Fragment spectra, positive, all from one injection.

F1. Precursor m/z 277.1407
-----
* 81.0704 | 11 C6H9+
* 93.0704 | 12 C7H9+
* 95.0860 | 12 C7H11+
* 107.0859 | 13 C8H11+
* 121.1013 | 16 C9H13+
* 123.0805 | 10 C8H11O+
* 135.1168 | 10 C10H15+
* 224.1237 | 15
* 231.1734 | 14
* 277.1407 | 100 C14H22NaO4+ precursor
-----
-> Likely formula C14H22O4 ([M+Na]+, ion C14H22NaO4+). This scan alone may not settle the call. Estimated probability 0.84. Eluted at 286 s.

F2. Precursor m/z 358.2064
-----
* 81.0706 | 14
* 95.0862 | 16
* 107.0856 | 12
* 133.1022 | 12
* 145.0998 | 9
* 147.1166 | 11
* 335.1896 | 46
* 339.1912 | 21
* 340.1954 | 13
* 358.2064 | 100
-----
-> Ion formula probably C20H30NaO4+. What was isolated is the M+1 isotope of that ion. Eluted at 287 s.

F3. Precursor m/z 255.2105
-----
* 109.1016 | 16 C8H13+
* 131.0856 | 15 C10H11+
* 159.1165 | 16 C12H15+
* 173.1324 | 16 C13H17+
* 195.1380 | 41
* 199.1480 | 17 C15H19+
* 205.1061 | 17
* 214.1107 | 29
* 223.1165 | 55
* 255.2112 | 100 C19H27+ precursor
-----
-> Composition C19H27+; not identified further. This scan alone may not settle the call. Estimated probability 0.96. Eluted at 289 s.

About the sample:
Organism: Rattus norvegicus
MS platform: Q Exactive
Treatment: control diet
Strain: Sprague Dawley
Material: feces
Method: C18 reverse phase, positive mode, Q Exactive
Extract: methanol-water methanol-water (1:1)
Time: time point 2
Latitude and longitude as deposited: 42.06 N, 87.67 W
Project: ONR Primary - Stool and Plasma
